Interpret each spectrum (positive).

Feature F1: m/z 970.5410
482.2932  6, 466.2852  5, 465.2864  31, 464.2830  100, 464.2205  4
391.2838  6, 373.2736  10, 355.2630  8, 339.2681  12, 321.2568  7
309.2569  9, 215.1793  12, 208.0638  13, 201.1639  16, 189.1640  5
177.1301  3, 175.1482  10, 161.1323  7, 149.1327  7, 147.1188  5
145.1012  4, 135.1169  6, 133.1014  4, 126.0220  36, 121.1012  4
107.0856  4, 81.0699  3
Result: Small ions: 161.1323 C12H17+, 149.1327 C11H17+, 135.1169 C10H15+. RT 293 s.

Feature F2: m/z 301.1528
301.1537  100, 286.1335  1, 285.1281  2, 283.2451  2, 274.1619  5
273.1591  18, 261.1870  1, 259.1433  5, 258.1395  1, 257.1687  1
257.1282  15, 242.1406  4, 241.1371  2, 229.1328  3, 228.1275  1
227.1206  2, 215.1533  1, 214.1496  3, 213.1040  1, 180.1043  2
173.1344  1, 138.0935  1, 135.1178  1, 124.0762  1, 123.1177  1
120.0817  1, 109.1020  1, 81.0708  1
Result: Tentative formulas, best first: C17H21N2O3+ (score 0.20, explains 56%). Neutral losses: CO to 273.1591, C2H2O to 259.1433. Small ions: 120.0817 C8H10N+. RT 368 s.

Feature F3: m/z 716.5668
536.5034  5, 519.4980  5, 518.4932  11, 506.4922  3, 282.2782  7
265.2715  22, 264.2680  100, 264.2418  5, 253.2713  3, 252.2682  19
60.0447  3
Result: Fragment formulas: 264.2680 C18H34N+, 252.2682 C17H34N+. Probably HexCer 34:1;O3, C40H77NO9, as [M+H]+. RT 391 s.

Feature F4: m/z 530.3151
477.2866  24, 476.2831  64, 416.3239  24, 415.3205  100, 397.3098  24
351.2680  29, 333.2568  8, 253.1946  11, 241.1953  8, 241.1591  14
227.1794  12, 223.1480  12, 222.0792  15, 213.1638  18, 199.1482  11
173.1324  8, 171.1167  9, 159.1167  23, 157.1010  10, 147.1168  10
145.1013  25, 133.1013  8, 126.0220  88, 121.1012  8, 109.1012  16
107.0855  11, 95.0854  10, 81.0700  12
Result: Likely formula C27H47NO7S ([M+H]+, ion C27H48NO7S+). Class: Steroids and steroid derivatives. RT 229 s.
Ranked candidates for C27H47NO7S [M+H]+: CC(CCCC(=O)NCCS(=O)(=O)O)C1CCC2C3C(O)CC4CC(O)CCC4(C)C3CC(O)C12C (in silico): 0.14; not listed: 0.86

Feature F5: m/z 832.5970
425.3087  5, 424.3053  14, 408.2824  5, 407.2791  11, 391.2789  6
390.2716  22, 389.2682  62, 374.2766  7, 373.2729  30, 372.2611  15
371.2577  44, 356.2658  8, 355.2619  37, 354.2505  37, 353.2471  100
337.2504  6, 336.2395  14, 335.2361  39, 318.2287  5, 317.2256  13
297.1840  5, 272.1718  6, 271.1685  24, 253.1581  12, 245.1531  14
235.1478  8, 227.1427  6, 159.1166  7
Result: Ion formula probably C48H82NO10+. RT 244 s.

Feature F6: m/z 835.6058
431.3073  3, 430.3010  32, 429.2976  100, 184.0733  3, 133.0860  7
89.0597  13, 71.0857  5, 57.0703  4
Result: Peaks explained: 71.0857 C5H11+, 57.0703 C4H9+. Ion formula probably C50H84NaO8+. RT 327 s.

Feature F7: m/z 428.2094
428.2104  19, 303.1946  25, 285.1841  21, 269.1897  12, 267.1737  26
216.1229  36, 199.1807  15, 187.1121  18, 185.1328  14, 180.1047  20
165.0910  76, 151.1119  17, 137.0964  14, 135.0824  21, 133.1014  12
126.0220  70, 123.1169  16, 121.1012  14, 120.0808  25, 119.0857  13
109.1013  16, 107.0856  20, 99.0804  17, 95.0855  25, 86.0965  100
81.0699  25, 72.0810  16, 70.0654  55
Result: Tentative formulas, best first: C21H34NO6S+ (score 0.80, explains 96%). Top candidate: [M+H]+ of C21H33NO6S. Small ions: 120.0808 C8H10N+, 95.0855 C7H11+, 86.0965 C5H12N+, 81.0699 C6H9+, 70.0654 C4H8N+. Often a marker: 120.0808 (phenylalanine immonium), 86.0965 (leucine or isoleucine immonium), 70.0654 (proline immonium); isomers are possible. RT 178 s.

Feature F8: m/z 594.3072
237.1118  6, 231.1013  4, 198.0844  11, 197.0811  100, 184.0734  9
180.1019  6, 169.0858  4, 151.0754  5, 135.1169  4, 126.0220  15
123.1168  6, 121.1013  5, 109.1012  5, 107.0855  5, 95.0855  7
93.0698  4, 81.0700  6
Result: Ion formula probably C31H48NO8S+. RT 319 s.

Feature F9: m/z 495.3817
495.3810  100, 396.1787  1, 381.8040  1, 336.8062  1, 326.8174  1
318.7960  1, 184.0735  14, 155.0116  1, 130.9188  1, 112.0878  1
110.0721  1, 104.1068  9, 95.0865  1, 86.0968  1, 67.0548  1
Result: Small ions: 104.1068 C5H14NO+, 86.0968 C5H12N+. Often a marker: 104.1068 (choline); isomers are possible. RT 439 s.

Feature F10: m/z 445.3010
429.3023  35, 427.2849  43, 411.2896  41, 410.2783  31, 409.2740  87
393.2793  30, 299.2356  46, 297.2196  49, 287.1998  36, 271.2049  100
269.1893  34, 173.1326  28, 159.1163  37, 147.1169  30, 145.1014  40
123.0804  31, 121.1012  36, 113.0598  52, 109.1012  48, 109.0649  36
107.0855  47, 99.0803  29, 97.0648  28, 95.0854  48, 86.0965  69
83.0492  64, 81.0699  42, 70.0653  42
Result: Small ions: 109.1012 C8H13+, 107.0855 C8H11+, 95.0854 C7H11+, 86.0965 C5H12N+, 81.0699 C6H9+. Often a marker: 86.0965 (leucine or isoleucine immonium); isomers are possible. RT 192 s.

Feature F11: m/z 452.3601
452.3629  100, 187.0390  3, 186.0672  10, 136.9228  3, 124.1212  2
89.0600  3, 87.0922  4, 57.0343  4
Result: Small ions: 89.0600 C4H9O2+, 87.0922 C4H11N2+, 57.0343 C3H5O+. Often a marker: 89.0600 (polyethylene glycol unit); isomers are possible. RT 421 s.

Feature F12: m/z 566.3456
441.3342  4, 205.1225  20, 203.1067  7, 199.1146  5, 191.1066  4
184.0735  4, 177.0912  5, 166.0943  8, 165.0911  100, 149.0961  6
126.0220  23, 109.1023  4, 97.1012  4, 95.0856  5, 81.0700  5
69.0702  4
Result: Ion formula probably C31H52NO6S+. RT 365 s.

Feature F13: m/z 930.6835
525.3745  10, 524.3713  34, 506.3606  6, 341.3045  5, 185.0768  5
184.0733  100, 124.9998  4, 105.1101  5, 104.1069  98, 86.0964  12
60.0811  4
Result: Small ions: 104.1069 C5H14NO+, 86.0964 C5H12N+. Often a marker: 104.1069 (choline); isomers are possible. RT 328 s.

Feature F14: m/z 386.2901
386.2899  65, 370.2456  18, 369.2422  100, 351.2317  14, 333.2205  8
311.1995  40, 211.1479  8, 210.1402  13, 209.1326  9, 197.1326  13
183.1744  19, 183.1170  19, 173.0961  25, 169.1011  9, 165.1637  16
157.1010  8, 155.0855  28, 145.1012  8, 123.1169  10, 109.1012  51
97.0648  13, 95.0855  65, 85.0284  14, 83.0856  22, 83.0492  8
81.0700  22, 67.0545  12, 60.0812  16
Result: Ion formula probably C21H40NO5+. A better scan would help confirm this. RT 273 s.

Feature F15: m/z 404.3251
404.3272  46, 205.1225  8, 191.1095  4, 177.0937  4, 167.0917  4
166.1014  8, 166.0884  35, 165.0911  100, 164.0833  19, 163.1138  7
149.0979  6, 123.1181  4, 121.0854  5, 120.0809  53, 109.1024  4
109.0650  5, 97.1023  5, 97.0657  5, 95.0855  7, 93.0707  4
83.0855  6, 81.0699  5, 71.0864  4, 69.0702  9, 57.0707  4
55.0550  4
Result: Small ions: 120.0809 C8H10N+, 95.0855 C7H11+, 83.0855 C6H11+, 81.0699 C6H9+, 69.0702 C5H9+. Often a marker: 120.0809 (phenylalanine immonium); isomers are possible. RT 348 s.

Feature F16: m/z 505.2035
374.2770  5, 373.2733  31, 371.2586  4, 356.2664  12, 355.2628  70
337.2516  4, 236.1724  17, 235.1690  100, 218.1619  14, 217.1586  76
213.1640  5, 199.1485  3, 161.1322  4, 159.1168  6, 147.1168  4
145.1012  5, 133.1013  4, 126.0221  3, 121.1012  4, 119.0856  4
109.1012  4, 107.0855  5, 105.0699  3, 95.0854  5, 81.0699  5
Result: Small ions: 159.1168 C12H15+, 107.0855 C8H11+, 81.0699 C6H9+. RT 225 s.

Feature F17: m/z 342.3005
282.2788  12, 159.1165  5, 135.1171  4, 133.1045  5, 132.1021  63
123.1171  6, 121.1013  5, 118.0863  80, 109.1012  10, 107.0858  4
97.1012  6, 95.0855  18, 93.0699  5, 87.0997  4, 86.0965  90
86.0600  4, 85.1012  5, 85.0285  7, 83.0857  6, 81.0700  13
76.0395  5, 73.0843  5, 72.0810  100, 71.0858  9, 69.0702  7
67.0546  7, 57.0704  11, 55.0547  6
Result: Tentatively 2-(pentadecanoylamino)pentanoic acid, CCCCCCCCCCCCCCC(=O)NC(CCC)C(=O)O or a related isomer (C20H39NO3, [M+H]+). RT 338 s.

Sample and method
Species: Mus musculus
MS platform: Q-Exactive
Preparation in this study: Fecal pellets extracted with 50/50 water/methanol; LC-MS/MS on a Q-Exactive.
Time: collection 3
Material: feces
Medium: high-fat diet
Latitude and longitude as deposited: 32.84 N, 117.26 W
Treatment: intermittent hypoxia (IHH)
Dose: 6 weeks
Cage: 5
Setting: In chamber
Genotype: LDLR knockout
Extract: 50/50 water/methanol
Data set: Mouse Fecal Metabolites
